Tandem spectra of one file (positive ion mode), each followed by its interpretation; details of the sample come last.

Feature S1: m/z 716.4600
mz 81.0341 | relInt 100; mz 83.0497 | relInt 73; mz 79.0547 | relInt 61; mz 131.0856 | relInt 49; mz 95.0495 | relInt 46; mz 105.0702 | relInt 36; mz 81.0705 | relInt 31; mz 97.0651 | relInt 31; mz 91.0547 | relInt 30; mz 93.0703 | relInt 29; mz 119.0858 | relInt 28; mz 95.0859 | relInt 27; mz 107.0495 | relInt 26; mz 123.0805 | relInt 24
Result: Low-mass fragments fit 131.0856 C10H11+, 123.0805 C8H11O+, 119.0858 C9H11+, 107.0495 C7H7O+, 105.0702 C8H9+, 97.0651 C6H9O+, 95.0859 C7H11+, 95.0495 C6H7O+, 93.0703 C7H9+, 91.0547 C7H7+, 83.0497 C5H7O+, 81.0705 C6H9+, 81.0341 C5H5O+, 79.0547 C6H7+. RT = 257 s

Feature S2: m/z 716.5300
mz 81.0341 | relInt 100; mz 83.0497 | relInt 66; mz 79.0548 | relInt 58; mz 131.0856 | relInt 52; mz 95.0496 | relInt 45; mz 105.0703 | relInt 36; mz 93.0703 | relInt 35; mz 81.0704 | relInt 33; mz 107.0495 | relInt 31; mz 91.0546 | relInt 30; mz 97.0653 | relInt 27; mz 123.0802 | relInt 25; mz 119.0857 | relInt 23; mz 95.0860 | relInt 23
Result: Low-mass fragments fit 131.0856 C10H11+, 119.0857 C9H11+, 107.0495 C7H7O+, 105.0703 C8H9+, 97.0653 C6H9O+, 95.0860 C7H11+, 95.0496 C6H7O+, 93.0703 C7H9+, 91.0546 C7H7+, 83.0497 C5H7O+, 81.0704 C6H9+, 81.0341 C5H5O+, 79.0548 C6H7+. RT = 257 s

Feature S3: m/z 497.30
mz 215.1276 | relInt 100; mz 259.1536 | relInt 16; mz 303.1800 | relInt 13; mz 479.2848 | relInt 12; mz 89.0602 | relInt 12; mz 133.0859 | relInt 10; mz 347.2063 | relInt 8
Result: Low-mass fragments fit 89.0602 C4H9O2+. RT = 259 s

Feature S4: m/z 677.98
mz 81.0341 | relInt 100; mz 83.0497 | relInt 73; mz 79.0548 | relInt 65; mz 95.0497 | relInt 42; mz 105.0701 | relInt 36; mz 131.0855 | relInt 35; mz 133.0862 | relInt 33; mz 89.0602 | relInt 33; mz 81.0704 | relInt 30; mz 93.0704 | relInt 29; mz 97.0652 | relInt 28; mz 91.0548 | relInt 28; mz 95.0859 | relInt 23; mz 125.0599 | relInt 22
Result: Low-mass fragments fit 131.0855 C10H11+, 125.0599 C7H9O2+, 105.0701 C8H9+, 97.0652 C6H9O+, 95.0859 C7H11+, 95.0497 C6H7O+, 93.0704 C7H9+, 91.0548 C7H7+, 89.0602 C4H9O2+, 83.0497 C5H7O+, 81.0704 C6H9+, 81.0341 C5H5O+, 79.0548 C6H7+. RT = 260 s

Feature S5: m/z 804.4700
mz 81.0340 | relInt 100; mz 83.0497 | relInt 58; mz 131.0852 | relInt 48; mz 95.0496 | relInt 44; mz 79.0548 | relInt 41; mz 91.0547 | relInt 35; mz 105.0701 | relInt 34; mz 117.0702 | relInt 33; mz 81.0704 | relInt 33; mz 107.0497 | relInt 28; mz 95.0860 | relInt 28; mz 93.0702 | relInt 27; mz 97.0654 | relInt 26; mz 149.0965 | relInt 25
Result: Low-mass fragments fit 149.0965 C10H13O+, 131.0852 C10H11+, 117.0702 C9H9+, 107.0497 C7H7O+, 105.0701 C8H9+, 97.0654 C6H9O+, 95.0860 C7H11+, 95.0496 C6H7O+, 93.0702 C7H9+, 91.0547 C7H7+, 83.0497 C5H7O+, 81.0704 C6H9+, 81.0340 C5H5O+, 79.0548 C6H7+. RT = 261 s

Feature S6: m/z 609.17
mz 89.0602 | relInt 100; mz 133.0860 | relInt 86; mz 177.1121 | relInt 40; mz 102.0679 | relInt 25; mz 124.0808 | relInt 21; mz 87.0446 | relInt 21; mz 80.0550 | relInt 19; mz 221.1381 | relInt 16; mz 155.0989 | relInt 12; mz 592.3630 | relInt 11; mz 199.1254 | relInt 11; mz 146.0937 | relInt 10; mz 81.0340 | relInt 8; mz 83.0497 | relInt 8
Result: Low-mass fragments fit 89.0602 C4H9O2+, 87.0446 C4H7O2+, 83.0497 C5H7O+, 81.0340 C5H5O+. RT = 261 s

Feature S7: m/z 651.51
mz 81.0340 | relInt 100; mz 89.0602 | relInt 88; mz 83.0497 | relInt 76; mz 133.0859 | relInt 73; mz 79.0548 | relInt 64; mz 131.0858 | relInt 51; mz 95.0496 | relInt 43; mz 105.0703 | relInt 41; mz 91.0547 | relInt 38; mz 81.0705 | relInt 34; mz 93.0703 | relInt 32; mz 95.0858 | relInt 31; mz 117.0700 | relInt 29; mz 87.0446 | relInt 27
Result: Low-mass fragments fit 131.0858 C10H11+, 117.0700 C9H9+, 105.0703 C8H9+, 95.0858 C7H11+, 95.0496 C6H7O+, 93.0703 C7H9+, 91.0547 C7H7+, 89.0602 C4H9O2+, 87.0446 C4H7O2+, 83.0497 C5H7O+, 81.0705 C6H9+, 81.0340 C5H5O+, 79.0548 C6H7+. RT = 262 s

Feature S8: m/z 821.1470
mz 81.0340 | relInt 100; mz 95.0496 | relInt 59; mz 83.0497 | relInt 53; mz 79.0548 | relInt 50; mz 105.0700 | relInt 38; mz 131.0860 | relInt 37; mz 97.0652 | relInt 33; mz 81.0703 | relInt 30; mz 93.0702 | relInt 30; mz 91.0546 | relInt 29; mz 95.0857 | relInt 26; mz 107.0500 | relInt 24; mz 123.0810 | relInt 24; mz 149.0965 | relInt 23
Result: Low-mass fragments fit 149.0965 C10H13O+, 131.0860 C10H11+, 123.0810 C8H11O+, 105.0700 C8H9+, 97.0652 C6H9O+, 95.0857 C7H11+, 95.0496 C6H7O+, 93.0702 C7H9+, 91.0546 C7H7+, 83.0497 C5H7O+, 81.0703 C6H9+, 81.0340 C5H5O+, 79.0548 C6H7+. RT = 263 s

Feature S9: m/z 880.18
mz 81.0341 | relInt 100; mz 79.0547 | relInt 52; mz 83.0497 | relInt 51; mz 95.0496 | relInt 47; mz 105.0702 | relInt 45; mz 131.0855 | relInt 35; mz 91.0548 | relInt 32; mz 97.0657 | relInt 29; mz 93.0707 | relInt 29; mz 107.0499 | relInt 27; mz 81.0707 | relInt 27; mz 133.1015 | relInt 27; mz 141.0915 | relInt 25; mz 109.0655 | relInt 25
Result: Low-mass fragments fit 141.0915 C8H13O2+, 131.0855 C10H11+, 109.0655 C7H9O+, 107.0499 C7H7O+, 105.0702 C8H9+, 95.0496 C6H7O+, 91.0548 C7H7+, 83.0497 C5H7O+, 81.0341 C5H5O+, 79.0547 C6H7+. RT = 263 s

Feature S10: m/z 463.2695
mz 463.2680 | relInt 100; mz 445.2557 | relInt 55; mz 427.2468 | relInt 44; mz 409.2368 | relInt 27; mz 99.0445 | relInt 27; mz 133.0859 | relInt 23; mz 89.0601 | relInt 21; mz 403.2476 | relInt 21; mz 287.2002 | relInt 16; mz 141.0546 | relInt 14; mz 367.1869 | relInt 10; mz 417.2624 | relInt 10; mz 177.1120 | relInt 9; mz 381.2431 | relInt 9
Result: Low-mass fragments fit 141.0546 C7H9O3+, 99.0445 C5H7O2+, 89.0601 C4H9O2+. RT = 264 s

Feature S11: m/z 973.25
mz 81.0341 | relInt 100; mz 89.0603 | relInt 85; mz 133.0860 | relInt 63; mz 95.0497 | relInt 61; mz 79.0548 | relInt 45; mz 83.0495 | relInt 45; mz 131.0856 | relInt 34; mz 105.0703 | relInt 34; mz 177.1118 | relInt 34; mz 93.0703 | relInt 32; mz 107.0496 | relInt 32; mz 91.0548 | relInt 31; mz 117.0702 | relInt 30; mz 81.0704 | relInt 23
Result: Low-mass fragments fit 131.0856 C10H11+, 117.0702 C9H9+, 107.0496 C7H7O+, 105.0703 C8H9+, 95.0497 C6H7O+, 93.0703 C7H9+, 91.0548 C7H7+, 89.0603 C4H9O2+, 83.0495 C5H7O+, 81.0704 C6H9+, 81.0341 C5H5O+, 79.0548 C6H7+. RT = 264 s

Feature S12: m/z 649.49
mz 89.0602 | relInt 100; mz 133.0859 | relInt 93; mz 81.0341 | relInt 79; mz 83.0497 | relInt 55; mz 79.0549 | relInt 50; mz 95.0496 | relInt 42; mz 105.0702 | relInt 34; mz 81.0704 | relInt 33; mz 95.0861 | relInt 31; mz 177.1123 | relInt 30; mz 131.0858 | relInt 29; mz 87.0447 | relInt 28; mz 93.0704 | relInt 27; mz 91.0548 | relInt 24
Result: Low-mass fragments fit 131.0858 C10H11+, 105.0702 C8H9+, 95.0861 C7H11+, 95.0496 C6H7O+, 93.0704 C7H9+, 91.0548 C7H7+, 89.0602 C4H9O2+, 87.0447 C4H7O2+, 83.0497 C5H7O+, 81.0704 C6H9+, 81.0341 C5H5O+, 79.0549 C6H7+. RT = 265 s

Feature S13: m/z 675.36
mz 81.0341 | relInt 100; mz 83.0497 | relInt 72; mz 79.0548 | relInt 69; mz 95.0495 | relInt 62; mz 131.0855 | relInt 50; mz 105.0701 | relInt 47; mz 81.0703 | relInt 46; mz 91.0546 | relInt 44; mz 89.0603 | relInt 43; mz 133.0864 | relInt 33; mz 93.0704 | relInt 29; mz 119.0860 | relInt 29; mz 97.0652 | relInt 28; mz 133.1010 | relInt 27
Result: Low-mass fragments fit 131.0855 C10H11+, 119.0860 C9H11+, 105.0701 C8H9+, 97.0652 C6H9O+, 95.0495 C6H7O+, 93.0704 C7H9+, 91.0546 C7H7+, 89.0603 C4H9O2+, 83.0497 C5H7O+, 81.0703 C6H9+, 81.0341 C5H5O+, 79.0548 C6H7+. RT = 265 s

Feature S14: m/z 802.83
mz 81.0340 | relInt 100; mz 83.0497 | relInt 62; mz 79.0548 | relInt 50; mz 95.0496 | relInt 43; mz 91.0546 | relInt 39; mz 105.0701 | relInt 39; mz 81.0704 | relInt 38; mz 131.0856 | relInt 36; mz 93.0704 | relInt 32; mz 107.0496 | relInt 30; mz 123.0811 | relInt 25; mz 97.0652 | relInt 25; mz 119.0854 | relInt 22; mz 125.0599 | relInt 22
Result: Low-mass fragments fit 131.0856 C10H11+, 125.0599 C7H9O2+, 123.0811 C8H11O+, 119.0854 C9H11+, 107.0496 C7H7O+, 105.0701 C8H9+, 97.0652 C6H9O+, 95.0496 C6H7O+, 93.0704 C7H9+, 91.0546 C7H7+, 83.0497 C5H7O+, 81.0704 C6H9+, 81.0340 C5H5O+, 79.0548 C6H7+. RT = 265 s

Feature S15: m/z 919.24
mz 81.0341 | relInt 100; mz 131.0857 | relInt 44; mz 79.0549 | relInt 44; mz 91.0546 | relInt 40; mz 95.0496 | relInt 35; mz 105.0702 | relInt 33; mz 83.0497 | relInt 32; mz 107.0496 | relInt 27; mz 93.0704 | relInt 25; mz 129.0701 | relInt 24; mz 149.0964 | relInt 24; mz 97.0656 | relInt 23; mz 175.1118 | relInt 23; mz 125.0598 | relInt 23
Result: Low-mass fragments fit 149.0964 C10H13O+, 131.0857 C10H11+, 129.0701 C10H9+, 125.0598 C7H9O2+, 107.0496 C7H7O+, 105.0702 C8H9+, 95.0496 C6H7O+, 93.0704 C7H9+, 91.0546 C7H7+, 83.0497 C5H7O+, 81.0341 C5H5O+, 79.0549 C6H7+. RT = 266 s

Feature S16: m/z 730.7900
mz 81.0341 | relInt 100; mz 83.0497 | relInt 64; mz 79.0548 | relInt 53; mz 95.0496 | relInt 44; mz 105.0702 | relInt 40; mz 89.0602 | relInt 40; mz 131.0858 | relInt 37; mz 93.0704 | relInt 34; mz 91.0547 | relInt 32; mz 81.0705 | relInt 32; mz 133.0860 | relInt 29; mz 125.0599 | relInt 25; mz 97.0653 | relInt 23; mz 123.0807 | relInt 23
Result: Low-mass fragments fit 131.0858 C10H11+, 125.0599 C7H9O2+, 123.0807 C8H11O+, 105.0702 C8H9+, 97.0653 C6H9O+, 95.0496 C6H7O+, 93.0704 C7H9+, 91.0547 C7H7+, 89.0602 C4H9O2+, 83.0497 C5H7O+, 81.0705 C6H9+, 81.0341 C5H5O+, 79.0548 C6H7+. RT = 267 s

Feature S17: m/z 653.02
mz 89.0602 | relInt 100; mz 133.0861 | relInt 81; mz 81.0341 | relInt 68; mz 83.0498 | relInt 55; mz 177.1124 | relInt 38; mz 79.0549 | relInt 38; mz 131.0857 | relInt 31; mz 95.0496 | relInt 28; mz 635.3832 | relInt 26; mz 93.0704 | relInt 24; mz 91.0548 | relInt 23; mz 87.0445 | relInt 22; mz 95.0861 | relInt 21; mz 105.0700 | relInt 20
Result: Low-mass fragments fit 131.0857 C10H11+, 105.0700 C8H9+, 95.0861 C7H11+, 95.0496 C6H7O+, 93.0704 C7H9+, 91.0548 C7H7+, 89.0602 C4H9O2+, 87.0445 C4H7O2+, 83.0498 C5H7O+, 81.0341 C5H5O+, 79.0549 C6H7+. RT = 268 s

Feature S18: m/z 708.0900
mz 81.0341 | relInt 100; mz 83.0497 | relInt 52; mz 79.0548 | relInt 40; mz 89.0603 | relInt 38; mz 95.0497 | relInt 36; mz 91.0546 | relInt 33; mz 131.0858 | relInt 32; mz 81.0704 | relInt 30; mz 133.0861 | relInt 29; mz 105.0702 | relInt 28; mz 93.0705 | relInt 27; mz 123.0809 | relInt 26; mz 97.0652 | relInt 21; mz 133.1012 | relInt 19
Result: Low-mass fragments fit 131.0858 C10H11+, 123.0809 C8H11O+, 105.0702 C8H9+, 97.0652 C6H9O+, 95.0497 C6H7O+, 93.0705 C7H9+, 91.0546 C7H7+, 89.0603 C4H9O2+, 83.0497 C5H7O+, 81.0704 C6H9+, 81.0341 C5H5O+, 79.0548 C6H7+. RT = 268 s

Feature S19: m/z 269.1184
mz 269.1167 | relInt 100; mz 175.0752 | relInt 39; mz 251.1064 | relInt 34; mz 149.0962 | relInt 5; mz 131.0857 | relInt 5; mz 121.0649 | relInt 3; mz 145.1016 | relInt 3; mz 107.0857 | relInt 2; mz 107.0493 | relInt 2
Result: Low-mass fragments fit 149.0962 C10H13O+, 145.1016 C11H13+, 131.0857 C10H11+, 121.0649 C8H9O+, 107.0857 C8H11+. RT = 269 s

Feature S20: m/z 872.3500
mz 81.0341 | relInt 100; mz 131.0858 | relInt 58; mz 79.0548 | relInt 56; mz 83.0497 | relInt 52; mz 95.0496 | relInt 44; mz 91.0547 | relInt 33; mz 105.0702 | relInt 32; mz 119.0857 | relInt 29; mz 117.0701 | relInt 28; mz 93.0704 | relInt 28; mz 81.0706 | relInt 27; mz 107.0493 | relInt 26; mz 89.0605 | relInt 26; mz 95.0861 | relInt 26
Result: Low-mass fragments fit 131.0858 C10H11+, 119.0857 C9H11+, 117.0701 C9H9+, 107.0493 C7H7O+, 105.0702 C8H9+, 95.0861 C7H11+, 95.0496 C6H7O+, 93.0704 C7H9+, 91.0547 C7H7+, 89.0605 C4H9O2+, 83.0497 C5H7O+, 81.0706 C6H9+, 81.0341 C5H5O+, 79.0548 C6H7+. RT = 269 s

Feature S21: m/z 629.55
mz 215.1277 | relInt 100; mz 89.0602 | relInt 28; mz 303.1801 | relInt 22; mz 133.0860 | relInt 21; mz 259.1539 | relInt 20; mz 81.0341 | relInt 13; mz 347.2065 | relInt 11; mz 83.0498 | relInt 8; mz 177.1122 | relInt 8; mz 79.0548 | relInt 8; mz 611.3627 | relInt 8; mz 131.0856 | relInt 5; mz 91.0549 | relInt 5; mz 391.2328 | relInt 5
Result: Low-mass fragments fit 131.0856 C10H11+, 91.0549 C7H7+, 89.0602 C4H9O2+, 83.0498 C5H7O+, 81.0341 C5H5O+, 79.0548 C6H7+. RT = 269 s

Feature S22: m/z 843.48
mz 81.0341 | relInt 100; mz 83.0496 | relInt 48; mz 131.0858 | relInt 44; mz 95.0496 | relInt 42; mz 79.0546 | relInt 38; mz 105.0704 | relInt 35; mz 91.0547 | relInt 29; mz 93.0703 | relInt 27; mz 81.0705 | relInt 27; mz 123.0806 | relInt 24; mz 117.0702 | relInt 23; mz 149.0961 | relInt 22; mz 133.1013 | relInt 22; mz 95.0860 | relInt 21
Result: Low-mass fragments fit 149.0961 C10H13O+, 131.0858 C10H11+, 123.0806 C8H11O+, 117.0702 C9H9+, 105.0704 C8H9+, 95.0860 C7H11+, 95.0496 C6H7O+, 93.0703 C7H9+, 91.0547 C7H7+, 83.0496 C5H7O+, 81.0705 C6H9+, 81.0341 C5H5O+, 79.0546 C6H7+. RT = 269 s

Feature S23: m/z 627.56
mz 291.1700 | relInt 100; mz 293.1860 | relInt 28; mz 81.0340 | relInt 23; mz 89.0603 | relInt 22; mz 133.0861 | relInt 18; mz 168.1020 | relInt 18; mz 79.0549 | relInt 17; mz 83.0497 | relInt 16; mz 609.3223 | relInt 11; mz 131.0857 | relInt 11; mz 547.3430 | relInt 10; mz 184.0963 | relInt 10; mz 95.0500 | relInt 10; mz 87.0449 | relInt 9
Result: Low-mass fragments fit 131.0857 C10H11+, 89.0603 C4H9O2+, 83.0497 C5H7O+, 81.0340 C5H5O+, 79.0549 C6H7+. RT = 270 s

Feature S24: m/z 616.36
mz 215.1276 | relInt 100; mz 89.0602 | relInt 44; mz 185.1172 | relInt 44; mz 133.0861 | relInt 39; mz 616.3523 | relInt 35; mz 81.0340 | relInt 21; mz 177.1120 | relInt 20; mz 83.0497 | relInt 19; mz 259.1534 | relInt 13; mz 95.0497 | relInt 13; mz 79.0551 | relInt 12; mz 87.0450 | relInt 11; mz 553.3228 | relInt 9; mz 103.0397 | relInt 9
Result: Low-mass fragments fit 103.0397 C4H7O3+, 95.0497 C6H7O+, 89.0602 C4H9O2+, 83.0497 C5H7O+, 81.0340 C5H5O+. RT = 270 s

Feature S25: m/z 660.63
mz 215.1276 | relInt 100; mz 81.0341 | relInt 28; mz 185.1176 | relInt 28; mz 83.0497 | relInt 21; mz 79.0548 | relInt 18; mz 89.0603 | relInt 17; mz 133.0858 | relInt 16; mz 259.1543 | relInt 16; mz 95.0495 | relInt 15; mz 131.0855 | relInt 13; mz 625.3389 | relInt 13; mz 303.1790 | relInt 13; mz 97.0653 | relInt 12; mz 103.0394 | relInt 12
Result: Low-mass fragments fit 131.0855 C10H11+, 103.0394 C4H7O3+, 97.0653 C6H9O+, 95.0495 C6H7O+, 89.0603 C4H9O2+, 83.0497 C5H7O+, 81.0341 C5H5O+, 79.0548 C6H7+. RT = 270 s

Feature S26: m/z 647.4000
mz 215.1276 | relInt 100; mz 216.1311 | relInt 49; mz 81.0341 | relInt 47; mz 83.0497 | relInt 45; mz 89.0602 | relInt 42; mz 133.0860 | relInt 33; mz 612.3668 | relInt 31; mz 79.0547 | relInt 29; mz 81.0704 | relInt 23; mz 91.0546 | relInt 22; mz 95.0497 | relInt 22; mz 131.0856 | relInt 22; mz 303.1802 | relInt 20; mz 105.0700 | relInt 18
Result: Low-mass fragments fit 131.0856 C10H11+, 105.0700 C8H9+, 95.0497 C6H7O+, 91.0546 C7H7+, 89.0602 C4H9O2+, 83.0497 C5H7O+, 81.0704 C6H9+, 81.0341 C5H5O+, 79.0547 C6H7+. RT = 271 s

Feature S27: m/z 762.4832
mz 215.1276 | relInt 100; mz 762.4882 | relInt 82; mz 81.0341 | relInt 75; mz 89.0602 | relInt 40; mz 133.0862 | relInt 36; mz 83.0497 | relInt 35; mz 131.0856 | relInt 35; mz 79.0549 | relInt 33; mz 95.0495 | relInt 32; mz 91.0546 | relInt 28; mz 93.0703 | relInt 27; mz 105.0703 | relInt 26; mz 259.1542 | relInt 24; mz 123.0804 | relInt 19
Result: Low-mass fragments fit 131.0856 C10H11+, 123.0804 C8H11O+, 105.0703 C8H9+, 95.0495 C6H7O+, 93.0703 C7H9+, 91.0546 C7H7+, 89.0602 C4H9O2+, 83.0497 C5H7O+, 81.0341 C5H5O+, 79.0549 C6H7+. RT = 271 s

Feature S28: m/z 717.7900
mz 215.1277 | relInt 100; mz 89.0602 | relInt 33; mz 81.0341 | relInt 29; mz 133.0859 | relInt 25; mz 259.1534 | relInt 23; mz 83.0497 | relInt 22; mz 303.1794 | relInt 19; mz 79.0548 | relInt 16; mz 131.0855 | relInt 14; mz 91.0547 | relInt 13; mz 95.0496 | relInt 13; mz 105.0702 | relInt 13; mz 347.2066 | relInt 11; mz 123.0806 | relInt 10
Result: Low-mass fragments fit 131.0855 C10H11+, 123.0806 C8H11O+, 105.0702 C8H9+, 95.0496 C6H7O+, 91.0547 C7H7+, 89.0602 C4H9O2+, 83.0497 C5H7O+, 81.0341 C5H5O+, 79.0548 C6H7+. RT = 272 s

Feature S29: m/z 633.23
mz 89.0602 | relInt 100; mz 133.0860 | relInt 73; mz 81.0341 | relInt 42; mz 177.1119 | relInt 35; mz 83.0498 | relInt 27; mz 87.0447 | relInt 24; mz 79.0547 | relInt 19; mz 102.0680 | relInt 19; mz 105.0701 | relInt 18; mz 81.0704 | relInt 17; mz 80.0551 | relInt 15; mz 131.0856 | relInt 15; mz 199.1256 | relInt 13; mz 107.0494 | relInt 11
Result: Low-mass fragments fit 131.0856 C10H11+, 107.0494 C7H7O+, 105.0701 C8H9+, 89.0602 C4H9O2+, 87.0447 C4H7O2+, 83.0498 C5H7O+, 81.0704 C6H9+, 81.0341 C5H5O+, 79.0547 C6H7+. RT = 272 s

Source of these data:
Sample origin: Homo sapiens
Instrument: Q Exactive
Method: Q Exactive
Material: feces
Title: AMG SeedGrant
